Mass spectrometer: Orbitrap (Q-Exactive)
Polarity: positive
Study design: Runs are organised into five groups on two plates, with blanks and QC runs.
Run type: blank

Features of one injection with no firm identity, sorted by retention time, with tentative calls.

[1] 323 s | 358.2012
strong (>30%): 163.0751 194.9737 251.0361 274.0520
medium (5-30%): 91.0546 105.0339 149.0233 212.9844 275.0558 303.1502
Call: Ion formula probably C21H28NO4+. Much of the strong signal is not assigned to this ion.

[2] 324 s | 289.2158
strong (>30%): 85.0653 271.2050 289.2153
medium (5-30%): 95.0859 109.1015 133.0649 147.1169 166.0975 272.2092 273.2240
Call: Ion formula C19H29O2+; adduct and structure open.

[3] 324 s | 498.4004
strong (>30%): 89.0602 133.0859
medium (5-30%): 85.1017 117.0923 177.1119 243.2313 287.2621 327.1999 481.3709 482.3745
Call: C25H56NO8+; most likely C25H52O8 as [M+NH4]+. No structure assigned. Class: Organooxygen compounds. This scan alone may not settle the call.
Structure candidates for C25H52O8 [M+NH4]+, most likely first: CCCCCCCCCCCOCCOCCOCCOCCOCCOCCOCCO 0.34 | other 0.66
Fragment ions: m/z 85.1017 C6H13+ | m/z 89.0602 C4H9O2+ | m/z 117.0923 C6H13O2+ | m/z 133.0859 C6H13O3+ | m/z 177.1119 C8H17O4+

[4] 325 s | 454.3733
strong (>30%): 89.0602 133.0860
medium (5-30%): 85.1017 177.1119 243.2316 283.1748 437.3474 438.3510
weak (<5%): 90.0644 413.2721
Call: Tentatively CCCCCCCCCCCOCCOCCOCCOCCOCCOCCO or a related isomer (C23H48O7, [M+NH4]+). Class: Organooxygen compounds.
Structure candidates for C23H48O7 [M+NH4]+, most likely first: CCCCCCCCCCCOCCOCCOCCOCCOCCOCCO 0.66 | other 0.34
Fragment ions: m/z 85.1017 C6H13+ | m/z 89.0602 C4H9O2+ | m/z 133.0860 C6H13O3+ | m/z 177.1119 C8H17O4+ | m/z 243.2316 C15H31O2+ | m/z 283.1748 C12H27O7+ | m/z 437.3474 C23H49O7+ (NH3 lost)

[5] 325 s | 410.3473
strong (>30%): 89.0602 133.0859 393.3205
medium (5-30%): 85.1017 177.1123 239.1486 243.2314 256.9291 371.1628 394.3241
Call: Tentatively 2-[2-[2-[2-(2-undecoxyethoxy)ethoxy]ethoxy]ethoxy]ethanol, CCCCCCCCCCCOCCOCCOCCOCCOCCO or a related isomer (C21H44O6, [M+NH4]+).
Structure candidates for C21H44O6 [M+NH4]+, most likely first: 2-[2-[2-[2-(2-undecoxyethoxy)ethoxy]ethoxy]ethoxy]ethanol, CCCCCCCCCCCOCCOCCOCCOCCOCCO 0.65 | CC(C)CCCCCCCCOCCOCCOCCOCCOCCO 0.05 | other 0.30
Fragment ions: m/z 85.1017 C6H13+ | m/z 239.1486 C10H23O6+ | m/z 393.3205 C21H45O6+ (NH3 lost)

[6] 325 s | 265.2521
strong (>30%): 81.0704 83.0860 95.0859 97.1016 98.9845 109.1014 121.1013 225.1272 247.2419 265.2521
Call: Ion formula C18H33O+; adduct and structure open.
Fragment ions: m/z 81.0704 C6H9+ | m/z 83.0860 C6H11+ | m/z 95.0859 C7H11+ | m/z 97.1016 C7H13+ | m/z 109.1014 C8H13+ | m/z 121.1013 C9H13+ | m/z 247.2419 C18H31+ (H2O lost) | m/z 265.2521 C18H33O+ (precursor)

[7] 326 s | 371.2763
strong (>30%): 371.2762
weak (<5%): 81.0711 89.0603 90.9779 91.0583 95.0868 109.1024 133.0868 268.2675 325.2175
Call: Ion formula C19H40NaO5+; adduct and structure open. Another ion of the same compound would help confirm this.

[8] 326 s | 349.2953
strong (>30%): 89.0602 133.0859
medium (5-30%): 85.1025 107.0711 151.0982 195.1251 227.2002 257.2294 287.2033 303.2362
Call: C19H41O5+; most likely C19H40O5 as [M+H]+. No structure assigned. Class: Organooxygen compounds. This scan alone may not settle the call.
Structure candidates for C19H40O5 [M+H]+, most likely first: 2-[2-[2-(2-undecoxyethoxy)ethoxy]ethoxy]ethanol, CCCCCCCCCCCOCCOCCOCCOCCO 0.39 | 2-[2-[2-[2-(3-methyldecoxy)ethoxy]ethoxy]ethoxy]ethanol, CCCCCCCC(C)CCOCCOCCOCCOCCO 0.07 | 2-[2-[2-[2-(9-methyldecoxy)ethoxy]ethoxy]ethoxy]ethanol, CC(C)CCCCCCCCOCCOCCOCCOCCO 0.04 | 2-[2-[2-[2-(2-methyldecoxy)ethoxy]ethoxy]ethoxy]ethanol, CCCCCCCCC(C)COCCOCCOCCOCCO 0.03 | other 0.47
Fragment ions: m/z 107.0711 C4H11O3+

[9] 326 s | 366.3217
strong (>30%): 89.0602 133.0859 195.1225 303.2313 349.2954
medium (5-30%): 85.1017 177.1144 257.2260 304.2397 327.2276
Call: C19H44NO5+; most likely C19H40O5 as [M+NH4]+. No structure assigned. Class: Organooxygen compounds.
Structure candidates for C19H40O5 [M+NH4]+, most likely first: 2-[2-[2-(2-undecoxyethoxy)ethoxy]ethoxy]ethanol, CCCCCCCCCCCOCCOCCOCCOCCO 0.38 | other 0.62
Fragment ions: m/z 85.1017 C6H13+ | m/z 195.1225 C8H19O5+ | m/z 349.2954 C19H41O5+ (NH3 lost)

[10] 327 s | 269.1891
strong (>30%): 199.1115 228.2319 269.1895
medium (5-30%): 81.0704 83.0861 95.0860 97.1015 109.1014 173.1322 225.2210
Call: Ion formula probably C19H25O+. This scan alone may not settle the call.
Fragment ions: m/z 81.0704 C6H9+ | m/z 83.0861 C6H11+ | m/z 95.0860 C7H11+ | m/z 97.1015 C7H13+ | m/z 109.1014 C8H13+ | m/z 173.1322 C13H17+ (C6H8O lost) | m/z 199.1115 C14H15O+ (C5H10 lost) | m/z 269.1895 C19H25O+ (precursor)

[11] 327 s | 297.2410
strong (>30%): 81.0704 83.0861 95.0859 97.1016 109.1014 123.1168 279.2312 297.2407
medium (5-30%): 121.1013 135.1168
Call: Ion formula probably C18H33O3+. This scan alone may not settle the call.
Fragment ions: m/z 81.0704 C6H9+ | m/z 83.0861 C6H11+ | m/z 95.0859 C7H11+ | m/z 97.1016 C7H13+ | m/z 109.1014 C8H13+ | m/z 121.1013 C9H13+ | m/z 123.1168 C9H15+ | m/z 135.1168 C10H15+ | m/z 297.2407 C18H33O3+ (precursor)

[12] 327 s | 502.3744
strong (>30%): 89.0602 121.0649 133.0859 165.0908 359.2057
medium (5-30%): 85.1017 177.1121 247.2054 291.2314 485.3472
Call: Tentatively CCCCCCCCCc1ccc(OCCOCCOCCOCCOCCOCCO)cc1 or a related isomer (C27H48O7, [M+NH4]+).
Structure candidates for C27H48O7 [M+NH4]+, most likely first: CCCCCCC(C)(C)c1ccc(OCCOCCOCCOCCOCCOCCO)cc1 0.21 | CCCCCCCCCc1ccc(OCCOCCOCCOCCOCCOCCO)cc1 0.14 | other 0.65
Fragment ions: m/z 85.1017 C6H13+ | m/z 121.0649 C8H9O+ | m/z 165.0908 C10H13O2+ | m/z 247.2054 C17H27O+ | m/z 485.3472 C27H49O7+ (NH3 lost)

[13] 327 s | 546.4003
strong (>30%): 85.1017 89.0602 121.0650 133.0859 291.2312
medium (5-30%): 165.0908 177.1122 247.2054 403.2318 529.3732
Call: Tentatively CCCCCCCCCc1ccc(OCCOCCOCCOCCOCCOCCOCCO)cc1 or a related isomer (C29H52O8, [M+NH4]+). Class: Benzene and substituted derivatives.
Structure candidates for C29H52O8 [M+NH4]+, most likely first: CCCCCCCCCc1ccc(OCCOCCOCCOCCOCCOCCOCCO)cc1 0.22 | CCCCCCC(C)(C)c1ccc(OCCOCCOCCOCCOCCOCCOCCO)cc1 0.18 | other 0.60
Fragment ions: m/z 85.1017 C6H13+ | m/z 121.0650 C8H9O+ | m/z 165.0908 C10H13O2+ | m/z 247.2054 C17H27O+ | m/z 529.3732 C29H53O8+ (NH3 lost)

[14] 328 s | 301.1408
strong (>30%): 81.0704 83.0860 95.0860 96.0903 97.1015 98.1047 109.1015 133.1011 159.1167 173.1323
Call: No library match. No formula scored well. Small ions: 173.1323 C13H17+, 159.1167 C12H15+, 133.1011 C10H13+, 109.1015 C8H13+, 97.1015 C7H13+, 95.0860 C7H11+, 83.0860 C6H11+, 81.0704 C6H9+.

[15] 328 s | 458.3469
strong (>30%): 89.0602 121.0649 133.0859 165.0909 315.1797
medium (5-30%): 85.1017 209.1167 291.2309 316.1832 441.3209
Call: Tentatively CCCCCCCCCc1ccc(OCCOCCOCCOCCOCCO)cc1 or a related isomer (C25H44O6, [M+NH4]+). Class: Benzene and substituted derivatives.
Structure candidates for C25H44O6 [M+NH4]+, most likely first: CCCCCCC(C)(C)c1ccc(OCCOCCOCCOCCOCCO)cc1 0.28 | CCCCCCCCCc1ccc(OCCOCCOCCOCCOCCO)cc1 0.14 | other 0.58
Fragment ions: m/z 85.1017 C6H13+ | m/z 121.0649 C8H9O+ | m/z 165.0909 C10H13O2+ | m/z 315.1797 C16H27O6+ | m/z 441.3209 C25H45O6+ (NH3 lost)

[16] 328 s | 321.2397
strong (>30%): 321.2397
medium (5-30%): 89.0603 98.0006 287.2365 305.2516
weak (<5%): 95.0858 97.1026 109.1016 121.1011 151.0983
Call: C18H34NaO3+; most likely C18H34O3 as [M+Na]+. No structure assigned.

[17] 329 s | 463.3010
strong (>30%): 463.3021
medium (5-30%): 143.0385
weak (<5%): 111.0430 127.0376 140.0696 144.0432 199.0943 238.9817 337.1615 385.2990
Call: Ion formula C25H44NaO6+; adduct and structure open. Another ion of the same compound would help confirm this.

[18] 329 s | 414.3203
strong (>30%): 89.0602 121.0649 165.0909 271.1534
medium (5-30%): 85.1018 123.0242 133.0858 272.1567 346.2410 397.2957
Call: Ion formula C23H44NO5+; adduct and structure open.
Fragment ions: m/z 85.1018 C6H13+ | m/z 121.0649 C8H9O+ | m/z 165.0909 C10H13O2+ | m/z 397.2957 C23H41O5+ (NH3 lost)

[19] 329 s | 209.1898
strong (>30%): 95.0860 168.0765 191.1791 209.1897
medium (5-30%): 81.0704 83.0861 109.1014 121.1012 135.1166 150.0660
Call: Ion formula C14H25O+; adduct and structure open.
Fragment ions: m/z 81.0704 C6H9+ | m/z 83.0861 C6H11+ | m/z 95.0860 C7H11+ | m/z 109.1014 C8H13+ | m/z 121.1012 C9H13+ (C5H12O lost) | m/z 135.1166 C10H15+ (C4H10O lost) | m/z 191.1791 C14H23+ (H2O lost) | m/z 209.1897 C14H25O+ (precursor)

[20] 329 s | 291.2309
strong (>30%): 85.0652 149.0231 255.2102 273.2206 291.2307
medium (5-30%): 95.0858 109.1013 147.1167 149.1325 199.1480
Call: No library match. No formula scored well. Mass differences fit H2O to 273.2206, 2 H2O to 255.2102. Small ions: 149.1325 C11H17+, 147.1167 C11H15+, 109.1013 C8H13+, 95.0858 C7H11+, 85.0652 C5H9O+.

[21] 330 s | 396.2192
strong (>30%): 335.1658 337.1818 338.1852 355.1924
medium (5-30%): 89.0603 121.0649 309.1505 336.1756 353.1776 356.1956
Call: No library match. No formula scored well. Small ions: 121.0649 C8H9O+, 89.0603 C4H9O2+.

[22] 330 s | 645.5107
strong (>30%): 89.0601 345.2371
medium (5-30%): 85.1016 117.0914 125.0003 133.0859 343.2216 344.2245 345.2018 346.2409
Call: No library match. No formula scored well. Small ions: 117.0914 C6H13O2+, 89.0601 C4H9O2+, 85.1016 C6H13+.

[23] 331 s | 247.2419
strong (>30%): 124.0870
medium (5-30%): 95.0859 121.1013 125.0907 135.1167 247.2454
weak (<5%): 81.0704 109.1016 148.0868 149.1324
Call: Ion formula C18H31+; adduct and structure open. This scan alone may not settle the call. Much of the strong signal is not assigned to this ion.

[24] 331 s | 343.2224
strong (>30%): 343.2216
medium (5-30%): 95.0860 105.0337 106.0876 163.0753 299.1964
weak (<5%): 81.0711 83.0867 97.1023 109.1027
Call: Ion formula probably C17H31N2O5+.
Fragment ions: m/z 81.0711 C6H9+ | m/z 83.0867 C6H11+ | m/z 95.0860 C7H11+ | m/z 97.1023 C7H13+ | m/z 105.0337 C7H5O+ | m/z 163.0753 C10H11O2+ | m/z 299.1964 C15H27N2O4+ (C2H4O lost) | m/z 343.2216 C17H31N2O5+ (precursor)

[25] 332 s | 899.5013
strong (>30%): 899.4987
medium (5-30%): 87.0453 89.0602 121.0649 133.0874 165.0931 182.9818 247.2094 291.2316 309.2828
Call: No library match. No formula scored well. Small ions: 121.0649 C8H9O+, 89.0602 C4H9O2+.

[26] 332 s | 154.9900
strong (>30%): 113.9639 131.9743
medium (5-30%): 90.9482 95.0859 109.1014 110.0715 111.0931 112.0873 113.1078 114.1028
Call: Likely iron adduct ion: FeC4H7N2O+.

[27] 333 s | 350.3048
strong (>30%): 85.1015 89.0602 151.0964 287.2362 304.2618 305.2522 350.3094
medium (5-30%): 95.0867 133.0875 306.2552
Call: C22H40NO2+; most likely C22H36O2 as [M+NH4]+. No structure assigned.

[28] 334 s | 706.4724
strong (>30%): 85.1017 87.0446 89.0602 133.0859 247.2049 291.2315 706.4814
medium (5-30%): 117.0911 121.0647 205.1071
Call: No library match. No formula scored well. Small ions: 117.0911 C6H13O2+, 89.0602 C4H9O2+, 87.0446 C4H7O2+, 85.1017 C6H13+.

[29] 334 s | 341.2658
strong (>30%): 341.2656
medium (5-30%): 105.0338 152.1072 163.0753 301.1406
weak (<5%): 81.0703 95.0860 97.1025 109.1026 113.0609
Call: Ion formula C18H38NaO4+; adduct and structure open. Another ion of the same compound would help confirm this.

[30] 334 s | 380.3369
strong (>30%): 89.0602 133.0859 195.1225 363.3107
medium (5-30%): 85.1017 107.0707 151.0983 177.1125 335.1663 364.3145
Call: [M+NH4]+ of C20H42O5; probably 3,6,9,12-Tetraoxatetracosan-1-ol, CCCCCCCCCCCCOCCOCCOCCOCCO or a near isomer. Class: Organooxygen compounds.
Structure candidates for C20H42O5 [M+NH4]+, most likely first: 3,6,9,12-Tetraoxatetracosan-1-ol, CCCCCCCCCCCCOCCOCCOCCOCCO 0.81 | 2-[2-[2-[2-(3-methylundecoxy)ethoxy]ethoxy]ethoxy]ethanol, CCCCCCCCC(C)CCOCCOCCOCCOCCO 0.06 | other 0.13
Fragment ions: m/z 85.1017 C6H13+ | m/z 107.0707 C4H11O3+ | m/z 195.1225 C8H19O5+ | m/z 363.3107 C20H43O5+ (NH3 lost)

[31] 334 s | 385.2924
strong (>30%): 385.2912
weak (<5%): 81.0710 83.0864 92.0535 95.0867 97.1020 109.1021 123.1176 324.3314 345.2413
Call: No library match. No formula scored well. Small ions: 123.1176 C9H15+, 109.1021 C8H13+, 97.1020 C7H13+, 83.0864 C6H11+.

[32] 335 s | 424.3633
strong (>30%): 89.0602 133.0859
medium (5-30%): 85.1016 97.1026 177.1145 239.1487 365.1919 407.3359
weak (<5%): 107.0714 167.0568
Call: [M+NH4]+ of C22H46O6; probably Laureth-5, CCCCCCCCCCCCOCCOCCOCCOCCOCCO or a near isomer. Class: Organooxygen compounds.
Structure candidates for C22H46O6 [M+NH4]+, most likely first: Laureth-5, CCCCCCCCCCCCOCCOCCOCCOCCOCCO 0.72 | other 0.28
Fragment ions: m/z 85.1016 C6H13+ | m/z 239.1487 C10H23O6+

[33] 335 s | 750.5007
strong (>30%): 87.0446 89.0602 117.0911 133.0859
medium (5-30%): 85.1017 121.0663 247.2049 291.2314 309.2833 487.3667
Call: Ion formula probably C38H72NO13+.
Structure candidates for C38H68O13 [M+NH4]+, most likely first: CCCCCCCCCc1ccc(OCCOCCOCCOCCOCCOCCOCCOCCOCCOCCOCCC(=O)O)cc1 0.49 | other 0.51
Fragment ions: m/z 85.1017 C6H13+ | m/z 87.0446 C4H7O2+ | m/z 89.0602 C4H9O2+ | m/z 117.0911 C6H13O2+ | m/z 133.0859 C6H13O3+ | m/z 291.2314 C19H31O2+

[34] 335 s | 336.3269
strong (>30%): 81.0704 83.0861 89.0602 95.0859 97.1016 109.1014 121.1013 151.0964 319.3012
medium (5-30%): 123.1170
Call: Ion formula probably C22H42NO+.
Fragment ions: m/z 81.0704 C6H9+ | m/z 83.0861 C6H11+ | m/z 95.0859 C7H11+ | m/z 97.1016 C7H13+ | m/z 109.1014 C8H13+ | m/z 121.1013 C9H13+ | m/z 123.1170 C9H15+ | m/z 319.3012 C22H39O+ (NH3 lost)
